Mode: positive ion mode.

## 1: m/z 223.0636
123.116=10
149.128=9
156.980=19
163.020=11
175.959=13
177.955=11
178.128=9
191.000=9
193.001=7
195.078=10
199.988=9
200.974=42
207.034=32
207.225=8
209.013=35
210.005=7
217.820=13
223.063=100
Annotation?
Tentative composition C9H19S3+. This scan alone may not settle the call. Much of the strong signal is not assigned to this ion. Retention 8.1 min.

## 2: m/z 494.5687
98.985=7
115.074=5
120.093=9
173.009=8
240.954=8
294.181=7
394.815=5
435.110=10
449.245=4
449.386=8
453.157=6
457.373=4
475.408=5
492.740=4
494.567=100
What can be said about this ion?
Tentative composition C34H72N+. This scan alone may not settle the call. Retention 8.3 min.

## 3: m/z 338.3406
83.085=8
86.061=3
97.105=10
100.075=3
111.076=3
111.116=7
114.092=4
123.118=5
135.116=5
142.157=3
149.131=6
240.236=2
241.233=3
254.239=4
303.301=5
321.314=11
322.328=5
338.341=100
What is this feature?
Likely the lipid FA 22:1 amide (C22H43NO, [M+H]+). Retention 8.4 min.

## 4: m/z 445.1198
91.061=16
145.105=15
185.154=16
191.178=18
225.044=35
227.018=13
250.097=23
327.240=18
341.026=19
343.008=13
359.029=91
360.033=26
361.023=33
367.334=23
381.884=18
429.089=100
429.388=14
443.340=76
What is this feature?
Tentative composition C20H26KN2O5S+. This scan alone may not settle the call. Retention 8.6 min.

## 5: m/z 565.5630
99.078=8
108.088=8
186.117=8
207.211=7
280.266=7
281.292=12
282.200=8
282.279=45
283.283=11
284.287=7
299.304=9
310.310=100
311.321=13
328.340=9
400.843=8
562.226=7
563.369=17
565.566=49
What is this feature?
Tentative composition C36H73N2O2+. This scan alone may not settle the call. (p = 0.82). Retention 8.8 min.
Peaks: m/z 207.211 C15H27+; m/z 282.279 C18H36NO+; m/z 299.304 C18H39N2O+; m/z 310.310 C20H40NO+; m/z 565.566 precursor
Candidates for C36H72N2O2 [M+H]+, with the chance of each: N-[2-(hexadecanoylamino)ethyl]octadecanamide, CCCCCCCCCCCCCCCCCC(=O)NCCNC(=O)CCCCCCCCCCCCCCC, p=13%; N-[4-(hexadecanoylamino)butyl]hexadecanamide, CCCCCCCCCCCCCCCC(=O)NCCCCNC(=O)CCCCCCCCCCCCCCC, p=3%; something else, p=84%

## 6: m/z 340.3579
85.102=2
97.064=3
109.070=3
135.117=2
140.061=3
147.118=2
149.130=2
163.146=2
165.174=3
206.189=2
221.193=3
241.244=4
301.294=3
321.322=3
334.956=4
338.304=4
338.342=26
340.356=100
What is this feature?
The ion is C22H46NO+. This scan alone may not settle the call. Retention 8.9 min.

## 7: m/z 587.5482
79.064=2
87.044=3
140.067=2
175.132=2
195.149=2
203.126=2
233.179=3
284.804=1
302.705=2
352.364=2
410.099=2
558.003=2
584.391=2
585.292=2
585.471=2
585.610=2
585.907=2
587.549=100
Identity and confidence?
Tentative composition C36H72N2NaO2+. Another ion of the same compound would help confirm this. Retention 8.9 min.

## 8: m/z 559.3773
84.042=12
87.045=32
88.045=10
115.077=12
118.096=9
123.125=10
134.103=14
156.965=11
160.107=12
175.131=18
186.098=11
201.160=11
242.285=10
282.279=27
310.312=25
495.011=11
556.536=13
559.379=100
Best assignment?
Fragments with one fitting formula: 160.107 C6H14N3O2+, 87.045 C4H7O2+. Retention 9.0 min.

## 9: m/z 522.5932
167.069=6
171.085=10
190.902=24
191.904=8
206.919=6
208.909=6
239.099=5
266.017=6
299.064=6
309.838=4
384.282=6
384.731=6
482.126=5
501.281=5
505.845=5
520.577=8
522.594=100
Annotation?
Tentative composition C36H76N+. This scan alone may not settle the call. Retention 9.0 min.

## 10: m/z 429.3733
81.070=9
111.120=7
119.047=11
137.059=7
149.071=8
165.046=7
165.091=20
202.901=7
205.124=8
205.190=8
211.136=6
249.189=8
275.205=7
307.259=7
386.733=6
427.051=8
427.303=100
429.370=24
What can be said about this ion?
The ion is C29H49O2+. This scan alone may not settle the call. Much of the strong signal is not assigned to this ion. Retention 9.1 min.

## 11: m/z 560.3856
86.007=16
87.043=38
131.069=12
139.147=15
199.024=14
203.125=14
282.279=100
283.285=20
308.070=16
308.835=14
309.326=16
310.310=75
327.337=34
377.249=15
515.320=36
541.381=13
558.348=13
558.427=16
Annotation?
Fragments with one fitting formula: 139.147 C10H19+. Retention 9.1 min.

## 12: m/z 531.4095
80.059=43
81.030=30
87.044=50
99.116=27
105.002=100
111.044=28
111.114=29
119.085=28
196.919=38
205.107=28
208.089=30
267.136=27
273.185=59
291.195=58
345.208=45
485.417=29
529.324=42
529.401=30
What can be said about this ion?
Tentative composition C30H59O5S+. Retention 9.1 min.

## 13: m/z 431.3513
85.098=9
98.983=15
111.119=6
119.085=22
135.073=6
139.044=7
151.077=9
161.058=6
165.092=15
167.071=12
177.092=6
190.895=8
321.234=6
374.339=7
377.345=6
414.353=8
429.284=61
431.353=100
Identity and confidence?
Tentative composition C28H47O3+. This scan alone may not settle the call. Retention 9.2 min.

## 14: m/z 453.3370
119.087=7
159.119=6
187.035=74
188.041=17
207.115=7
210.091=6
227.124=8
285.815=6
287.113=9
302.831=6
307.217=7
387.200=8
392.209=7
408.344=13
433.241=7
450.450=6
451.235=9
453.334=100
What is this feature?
Tentative composition C30H45O3+. This scan alone may not settle the call. Retention 9.2 min.

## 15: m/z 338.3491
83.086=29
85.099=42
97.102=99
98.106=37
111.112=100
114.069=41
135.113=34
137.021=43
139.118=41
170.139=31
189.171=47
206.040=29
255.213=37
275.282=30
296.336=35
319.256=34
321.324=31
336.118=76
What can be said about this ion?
Losses from the precursor: NH3 to 321.324. Fragments with one fitting formula: 97.102 C7H13+, 83.086 C6H11+. Retention 9.2 min.

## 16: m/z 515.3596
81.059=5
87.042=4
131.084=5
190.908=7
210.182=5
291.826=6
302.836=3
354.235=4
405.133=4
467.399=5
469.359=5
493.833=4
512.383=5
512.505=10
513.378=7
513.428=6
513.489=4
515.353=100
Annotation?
No confident match or formula. Retention 9.3 min.

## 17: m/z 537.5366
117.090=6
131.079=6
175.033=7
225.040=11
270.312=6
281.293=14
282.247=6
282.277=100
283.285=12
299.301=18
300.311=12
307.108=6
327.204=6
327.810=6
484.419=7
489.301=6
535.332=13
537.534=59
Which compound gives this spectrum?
Tentative composition C34H69N2O2+. (p = 0.56). Retention 9.4 min.
Peaks: m/z 117.090 C6H13O2+; m/z 281.293 C18H37N2+; m/z 282.277 C18H36NO+; m/z 537.534 precursor
Candidates for C34H68N2O2 [M+H]+, with the chance of each: N-[2-(hexadecanoylamino)ethyl]hexadecanamide, CCCCCCCCCCCCCCCC(=O)NCCNC(=O)CCCCCCCCCCCCCCC, p=37%; something else, p=63%

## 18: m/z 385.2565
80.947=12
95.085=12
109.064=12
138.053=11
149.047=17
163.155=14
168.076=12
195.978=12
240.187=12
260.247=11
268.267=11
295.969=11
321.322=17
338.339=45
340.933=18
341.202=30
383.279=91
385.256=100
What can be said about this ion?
Fragments with one fitting formula: 163.155 C6H19N4O+, 95.085 C7H11+. Retention 9.4 min.

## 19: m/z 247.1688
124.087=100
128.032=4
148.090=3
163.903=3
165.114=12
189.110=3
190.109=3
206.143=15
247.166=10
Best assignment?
Tentative composition C16H23O2+. This scan alone may not settle the call. Much of the strong signal is not assigned to this ion. Retention 9.5 min.

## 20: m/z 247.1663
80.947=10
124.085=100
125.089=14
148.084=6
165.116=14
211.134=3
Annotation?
The ion is C12H19N6+. This scan alone may not settle the call. Much of the strong signal is not assigned to this ion. Retention 9.6 min.

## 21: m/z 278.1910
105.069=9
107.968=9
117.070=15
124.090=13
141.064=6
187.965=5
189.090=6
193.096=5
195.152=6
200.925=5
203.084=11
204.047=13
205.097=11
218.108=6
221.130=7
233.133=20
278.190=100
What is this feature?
The ion is C20H24N+. Retention 9.6 min.

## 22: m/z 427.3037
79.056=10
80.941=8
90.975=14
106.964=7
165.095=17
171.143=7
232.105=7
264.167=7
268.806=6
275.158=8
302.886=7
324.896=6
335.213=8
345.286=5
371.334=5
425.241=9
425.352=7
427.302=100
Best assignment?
Tentative composition C22H44NaO6+. This scan alone may not settle the call. Retention 9.6 min.

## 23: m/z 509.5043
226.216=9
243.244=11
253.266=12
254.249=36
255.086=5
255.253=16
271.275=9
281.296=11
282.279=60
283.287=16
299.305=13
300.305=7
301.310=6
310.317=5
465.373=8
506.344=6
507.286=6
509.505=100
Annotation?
Tentative composition C32H65N2O2+. (p = 0.57). Retention 9.7 min.
Peaks: m/z 226.216 C14H28NO+; m/z 254.249 C16H32NO+; m/z 271.275 C16H35N2O+; m/z 281.296 C18H37N2+; m/z 282.279 C18H36NO+; m/z 299.305 C18H39N2O+; m/z 301.310 C19H41O2+; m/z 509.505 precursor

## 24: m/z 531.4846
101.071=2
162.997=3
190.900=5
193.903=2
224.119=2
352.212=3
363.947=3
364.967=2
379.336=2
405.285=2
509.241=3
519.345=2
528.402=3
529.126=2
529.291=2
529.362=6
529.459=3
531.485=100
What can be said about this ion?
Tentative composition C32H64N2NaO2+. Another ion of the same compound would help confirm this. Retention 9.7 min.

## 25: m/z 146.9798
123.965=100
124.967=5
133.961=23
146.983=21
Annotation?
Reads as inorganic or metal-containing ion. (p = 0.80). Retention 9.7 min.

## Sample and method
Source given for the study: Homo sapiens
Instrument: maXis
Study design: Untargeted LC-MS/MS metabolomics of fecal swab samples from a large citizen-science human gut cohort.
Title: AmericanGut3K dataset
Accession: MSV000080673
